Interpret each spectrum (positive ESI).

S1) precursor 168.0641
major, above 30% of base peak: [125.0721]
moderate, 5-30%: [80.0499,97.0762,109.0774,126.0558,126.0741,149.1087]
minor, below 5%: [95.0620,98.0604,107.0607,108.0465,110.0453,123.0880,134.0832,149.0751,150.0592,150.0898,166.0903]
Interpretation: Tentative composition C6H11NNaO3+. Another ion of the same compound would help confirm this. Much of the strong signal is not assigned to this ion. Retention 0.4 min.

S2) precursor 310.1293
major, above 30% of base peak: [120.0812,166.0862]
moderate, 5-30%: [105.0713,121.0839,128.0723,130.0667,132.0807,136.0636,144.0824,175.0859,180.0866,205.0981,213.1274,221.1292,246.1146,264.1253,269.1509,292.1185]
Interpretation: Ion C15H20NO6+, likely [M+H]+ of C15H19NO6; structure open. Likely class: Carboxylic acids and derivatives. Estimated probability 0.82. Retention 0.6 min.
Peak assignments: m/z 105.0713 C8H9+; m/z 120.0812 C8H10N+; m/z 128.0723 C6H10NO2+; m/z 130.0667 C9H8N+; m/z 132.0807 C9H10N+; m/z 144.0824 C10H10N+; m/z 246.1146 C14H16NO3+ (CH2O2 + H2O lost); m/z 264.1253 C14H18NO4+ (CH2O2 lost); m/z 292.1185 C15H18NO5+ (H2O lost)

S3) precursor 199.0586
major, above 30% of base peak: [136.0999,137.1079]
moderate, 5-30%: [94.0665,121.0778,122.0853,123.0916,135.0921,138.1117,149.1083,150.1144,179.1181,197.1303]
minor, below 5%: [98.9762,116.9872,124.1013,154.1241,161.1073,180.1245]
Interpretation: Fragments with one fitting formula: 94.0665 C6H8N+. Retention 0.9 min.

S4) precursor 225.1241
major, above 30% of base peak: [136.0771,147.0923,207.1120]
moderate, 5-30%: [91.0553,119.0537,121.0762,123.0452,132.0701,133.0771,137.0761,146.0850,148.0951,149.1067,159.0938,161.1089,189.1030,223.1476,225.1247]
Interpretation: Ion C11H17N2O3+, likely [M+H]+ of C11H16N2O3; structure open. Estimated probability 0.85. Retention 1.0 min.
Peak assignments: m/z 91.0553 C7H7+; m/z 121.0762 C7H9N2+; m/z 123.0452 C7H7O2+; m/z 133.0771 C8H9N2+ (C3H8O3 lost); m/z 136.0771 C8H10NO+ (C3H7NO2 lost); m/z 147.0923 C9H11N2+ (C2H6O3 lost); m/z 159.0938 C10H11N2+ (CH6O3 lost); m/z 161.1089 C10H13N2+ (CH2O2 + H2O lost); m/z 189.1030 C11H13N2O+ (2 H2O lost); m/z 225.1247 C11H17N2O3+ (precursor)

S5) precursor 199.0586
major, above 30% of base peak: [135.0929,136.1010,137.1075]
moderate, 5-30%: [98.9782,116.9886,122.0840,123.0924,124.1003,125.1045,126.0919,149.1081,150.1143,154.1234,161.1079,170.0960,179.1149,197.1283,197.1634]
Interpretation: Unknown. Retention 1.0 min.

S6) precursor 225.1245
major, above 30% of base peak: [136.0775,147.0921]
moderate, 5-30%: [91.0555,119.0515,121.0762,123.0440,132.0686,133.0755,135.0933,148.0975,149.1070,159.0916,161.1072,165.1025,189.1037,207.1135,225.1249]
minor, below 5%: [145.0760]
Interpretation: Ion C11H17N2O3+, likely [M+H]+ of C11H16N2O3; structure open. Estimated probability 0.85. Retention 1.1 min.
Peak assignments: m/z 91.0555 C7H7+; m/z 121.0762 C7H9N2+; m/z 123.0440 C7H7O2+; m/z 135.0933 C8H11N2+ (C3H6O3 lost); m/z 136.0775 C8H10NO+ (C3H7NO2 lost); m/z 145.0760 C9H9N2+ (C2H8O3 lost); m/z 147.0921 C9H11N2+ (C2H6O3 lost); m/z 165.1025 C9H13N2O+ (C2H4O2 lost); m/z 189.1037 C11H13N2O+ (2 H2O lost); m/z 207.1135 C11H15N2O2+ (H2O lost); m/z 225.1249 C11H17N2O3+ (precursor)

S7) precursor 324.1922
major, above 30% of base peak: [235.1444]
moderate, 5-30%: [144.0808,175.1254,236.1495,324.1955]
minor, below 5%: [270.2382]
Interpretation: Formula candidates: C16H26N3O4+ (score 0.16, explains 58%). Retention 1.2 min.

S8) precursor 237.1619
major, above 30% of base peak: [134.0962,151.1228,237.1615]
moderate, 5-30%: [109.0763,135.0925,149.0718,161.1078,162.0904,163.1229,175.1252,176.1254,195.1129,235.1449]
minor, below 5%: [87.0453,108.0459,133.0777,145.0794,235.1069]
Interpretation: The ion is C13H21N2O2+. A better scan would help confirm this. Retention 1.3 min.

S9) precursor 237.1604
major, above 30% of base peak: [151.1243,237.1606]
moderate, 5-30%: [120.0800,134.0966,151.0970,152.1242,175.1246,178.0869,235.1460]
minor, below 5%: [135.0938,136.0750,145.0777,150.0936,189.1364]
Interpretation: Ion C13H21N2O2+, likely [M+H]+ of C13H20N2O2; structure open. Estimated probability 0.88. Retention 1.3 min.
Peak assignments: m/z 134.0966 C9H12N+; m/z 151.1243 C9H15N2+ (C4H6O2 lost); m/z 175.1246 C11H15N2+ (C2H6O2 lost); m/z 178.0869 C10H12NO2+ (C3H9N lost); m/z 237.1606 C13H21N2O2+ (precursor)

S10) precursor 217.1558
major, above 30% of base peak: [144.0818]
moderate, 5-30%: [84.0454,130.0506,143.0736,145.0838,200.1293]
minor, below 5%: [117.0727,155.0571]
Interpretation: Tentative composition C10H21N2O3+. The call may need more than this one scan. Much of the strong signal is not assigned to this ion. Retention 1.6 min.

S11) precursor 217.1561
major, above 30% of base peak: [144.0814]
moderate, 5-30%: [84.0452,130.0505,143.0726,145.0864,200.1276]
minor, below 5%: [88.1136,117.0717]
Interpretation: Tentative composition C10H21N2O3+. The call may need more than this one scan. Much of the strong signal is not assigned to this ion. Retention 1.6 min.

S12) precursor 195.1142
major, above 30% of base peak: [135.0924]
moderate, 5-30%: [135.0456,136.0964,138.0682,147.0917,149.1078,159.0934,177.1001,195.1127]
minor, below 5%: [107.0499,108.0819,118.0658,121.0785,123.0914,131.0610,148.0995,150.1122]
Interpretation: Ion C10H15N2O2+, likely [M+H]+ of C10H14N2O2; structure open. Estimated probability 0.88. Retention 2.2 min.
Peak assignments: m/z 135.0456 C8H7O2+ (C2H8N2 lost); m/z 135.0924 C8H11N2+ (C2H4O2 lost); m/z 147.0917 C9H11N2+ (CH4O2 lost); m/z 149.1078 C9H13N2+ (CH2O2 lost); m/z 159.0934 C10H11N2+ (2 H2O lost); m/z 195.1127 C10H15N2O2+ (precursor)

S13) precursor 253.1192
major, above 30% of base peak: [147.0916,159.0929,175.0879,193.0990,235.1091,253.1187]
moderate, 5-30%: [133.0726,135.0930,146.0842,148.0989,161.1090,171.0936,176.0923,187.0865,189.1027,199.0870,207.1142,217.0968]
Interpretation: Tentatively 3-ethyl-2,5-pyrazinedipropanoic acid, CCc1nc(CCC(=O)O)cnc1CCC(=O)O or a related isomer (C12H16N2O4, [M+H]+). Estimated probability 0.52. Retention 2.5 min.
Peak assignments: m/z 135.0930 C8H11N2+; m/z 146.0842 C9H10N2+•; m/z 147.0916 C9H11N2+; m/z 159.0929 C10H11N2+ (C2H6O4 lost); m/z 161.1090 C10H13N2+ (C2H4O4 lost); m/z 171.0936 C11H11N2+ (CH6O4 lost); m/z 175.0879 C10H11N2O+ (C2H6O3 lost); m/z 189.1027 C11H13N2O+ (CH2O2 + H2O lost); m/z 193.0990 C10H13N2O2+ (C2H4O2 lost); m/z 199.0870 C12H11N2O+ (3 H2O lost); m/z 207.1142 C11H15N2O2+ (CH2O2 lost); m/z 235.1091 C12H15N2O3+ (H2O lost); m/z 253.1187 C12H17N2O4+ (precursor)
Possible structures for C12H16N2O4 [M+H]+ (probability): 3-ethyl-2,5-pyrazinedipropanoic acid, CCc1nc(CCC(=O)O)cnc1CCC(=O)O (0.43); Cc1nc(CCC(=O)O)c(C)nc1CCC(=O)O (0.11); O=C(O)CCCc1cnc(CCCC(=O)O)cn1 (in silico) (0.03); other (0.43)

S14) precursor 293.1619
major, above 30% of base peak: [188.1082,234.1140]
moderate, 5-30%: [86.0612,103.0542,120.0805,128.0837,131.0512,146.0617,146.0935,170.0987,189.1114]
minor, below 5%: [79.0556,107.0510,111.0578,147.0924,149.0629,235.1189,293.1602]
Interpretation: Ion C14H21N4O3+, likely [M+H]+ of C14H20N4O3; structure open. Likely class: Carboxylic acids and derivatives. Estimated probability 0.85. Retention 2.7 min.
Peak assignments: m/z 86.0612 C4H8NO+; m/z 103.0542 C8H7+; m/z 146.0617 C9H8NO+; m/z 146.0935 C5H12N3O2+; m/z 170.0987 C12H12N+; m/z 188.1082 C12H14NO+; m/z 234.1140 C13H16NO3+ (CH5N3 lost); m/z 293.1602 C14H21N4O3+ (precursor)
Possible structures for C14H20N4O3 [M+H]+ (probability): N=C(N)NCCCC(=O)NC(Cc1ccccc1)C(=O)O (in silico) (0.16); other (0.84)

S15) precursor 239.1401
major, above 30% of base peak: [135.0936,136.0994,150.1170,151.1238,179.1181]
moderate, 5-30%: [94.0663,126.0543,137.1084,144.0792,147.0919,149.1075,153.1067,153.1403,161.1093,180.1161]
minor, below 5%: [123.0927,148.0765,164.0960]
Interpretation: Ion C12H19N2O3+, likely [M+H]+ of C12H18N2O3; structure open. Estimated probability 0.76. Retention 3.2 min.
Peak assignments: m/z 94.0663 C6H8N+; m/z 123.0927 C7H11N2+; m/z 135.0936 C8H11N2+; m/z 136.0994 C8H12N2+•; m/z 137.1084 C8H13N2+; m/z 147.0919 C9H11N2+ (C3H8O3 lost); m/z 148.0765 C9H10NO+ (C3H9NO2 lost); m/z 149.1075 C9H13N2+ (C3H6O3 lost); m/z 150.1170 C9H14N2+•; m/z 151.1238 C9H15N2+ (C3H4O3 lost); m/z 153.1403 C9H17N2+ (C3H2O3 lost); m/z 161.1093 C10H13N2+ (C2H6O3 lost); m/z 179.1181 C10H15N2O+ (C2H4O2 lost)
Possible structures for C12H18N2O3 [M+H]+ (probability): COC(=O)C(O)C1(c2c(C)nn(C)c2C)CC1 (0.13); other (0.87)

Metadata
Source given for the study: food metagenome
Instrument: maXis
Preparation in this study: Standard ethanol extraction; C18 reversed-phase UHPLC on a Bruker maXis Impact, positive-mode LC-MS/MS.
Run details: material: Truffle & Salt; extract: ethanol; method: C18 RP-UHPLC, positive mode, maXis Impact
Data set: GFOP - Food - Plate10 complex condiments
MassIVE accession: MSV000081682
